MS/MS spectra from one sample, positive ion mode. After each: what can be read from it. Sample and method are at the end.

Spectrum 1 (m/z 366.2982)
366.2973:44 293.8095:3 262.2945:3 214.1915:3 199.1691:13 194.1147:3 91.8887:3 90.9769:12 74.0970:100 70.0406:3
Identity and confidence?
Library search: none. Candidate ion formulas, none certain: C22H40NO3+ (score 0.27, explains 39%). Small ions: 74.0970 C4H12N+. RT 5.1 min.

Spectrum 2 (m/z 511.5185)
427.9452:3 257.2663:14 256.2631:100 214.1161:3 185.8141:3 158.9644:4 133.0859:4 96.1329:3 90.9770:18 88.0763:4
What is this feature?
Likely Palmitamide, CCCCCCCCCCCCCCCC(N)=O or a close isomer (C16H33NO, [2M+H]+). Likely class: Fatty Acyls. This ion alone may not settle the call. Confidence 0.76. RT 6.5 min.
Peaks: 256.2631 C16H34NO+

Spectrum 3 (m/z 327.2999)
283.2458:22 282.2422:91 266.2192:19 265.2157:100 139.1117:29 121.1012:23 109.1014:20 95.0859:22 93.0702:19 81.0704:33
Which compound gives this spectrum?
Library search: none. Candidate ion formulas, none certain: C19H39N2O2+ (score 0.38, explains 68%). Losses from the precursor: C2H7N to 282.2422. Small ions: 139.1117 C9H15O+, 121.1012 C9H13+, 109.1014 C8H13+, 95.0859 C7H11+, 93.0702 C7H9+, 81.0704 C6H9+. RT 5.1 min.

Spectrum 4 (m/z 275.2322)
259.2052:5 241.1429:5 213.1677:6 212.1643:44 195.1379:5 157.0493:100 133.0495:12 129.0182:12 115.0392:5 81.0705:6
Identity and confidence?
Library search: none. No confident formula. RT 3.5 min.

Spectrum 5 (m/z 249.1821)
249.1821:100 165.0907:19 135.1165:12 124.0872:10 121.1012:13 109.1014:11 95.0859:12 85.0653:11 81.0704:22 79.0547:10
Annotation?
C14H26NaO2+; most likely C14H26O2 as [M+Na]+. No structure assigned. This ion alone may not settle the call. Confidence 0.89. RT 4.8 min.
Peaks: 249.1821 C14H26NaO2+ precursor; 135.1165 C10H15+; 121.1012 C9H13+; 109.1014 C8H13+; 95.0859 C7H11+; 85.0653 C5H9O+; 81.0704 C6H9+; 79.0547 C6H7+

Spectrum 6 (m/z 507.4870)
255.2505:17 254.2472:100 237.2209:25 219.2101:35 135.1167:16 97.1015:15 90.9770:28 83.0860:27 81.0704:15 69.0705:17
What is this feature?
Tentative composition C32H63N2O2+. This scan alone may not settle the call. Confidence 0.89. RT 6.0 min.
Peaks: 254.2472 C16H32NO+; 237.2209 C16H29O+; 219.2101 C16H27+; 135.1167 C10H15+; 97.1015 C7H13+; 83.0860 C6H11+; 81.0704 C6H9+; 69.0705 C5H9+

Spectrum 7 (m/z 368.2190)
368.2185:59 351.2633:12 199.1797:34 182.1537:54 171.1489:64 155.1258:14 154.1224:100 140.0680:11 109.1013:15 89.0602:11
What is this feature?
Tentative composition C18H35KNO4+. This ion alone may not settle the call. Confidence 0.51. RT 3.5 min.
Peaks: 368.2185 C18H35KNO4+ precursor; 182.1537 C11H20NO+; 154.1224 C9H16NO+; 109.1013 C8H13+

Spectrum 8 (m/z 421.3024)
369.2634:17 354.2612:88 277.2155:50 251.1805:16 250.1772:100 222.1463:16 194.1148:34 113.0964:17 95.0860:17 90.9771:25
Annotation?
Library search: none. No confident formula. Small ions: 113.0964 C7H13O+, 95.0860 C7H11+. RT 4.2 min.

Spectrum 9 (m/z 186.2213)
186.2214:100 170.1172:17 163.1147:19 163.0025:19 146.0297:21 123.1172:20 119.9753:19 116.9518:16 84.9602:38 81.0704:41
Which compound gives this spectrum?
Tentative composition C12H28N+. Much of the strong signal is not assigned to this ion. RT 3.9 min.

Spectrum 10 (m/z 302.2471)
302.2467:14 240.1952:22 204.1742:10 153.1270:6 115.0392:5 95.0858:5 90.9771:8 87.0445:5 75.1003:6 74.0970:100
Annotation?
Tentative composition C20H32NO+. Confidence 0.83. RT 4.1 min.
Peaks: 302.2467 C20H32NO+ precursor; 204.1742 C14H22N+ (C6H10O lost); 153.1270 C10H17O+; 95.0858 C7H11+; 74.0970 C4H12N+

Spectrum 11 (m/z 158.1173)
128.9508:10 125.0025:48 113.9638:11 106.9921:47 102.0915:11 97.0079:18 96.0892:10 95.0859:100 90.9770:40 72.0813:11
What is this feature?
C8H16NO2+; most likely C8H12O2 as [M+NH4]+. No structure assigned. Much of the strong signal is not assigned to this ion. RT 4.7 min.

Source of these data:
MS platform: Q Exactive
Study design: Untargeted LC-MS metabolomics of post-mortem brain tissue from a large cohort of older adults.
Sample metadata: run type: blank
Dataset: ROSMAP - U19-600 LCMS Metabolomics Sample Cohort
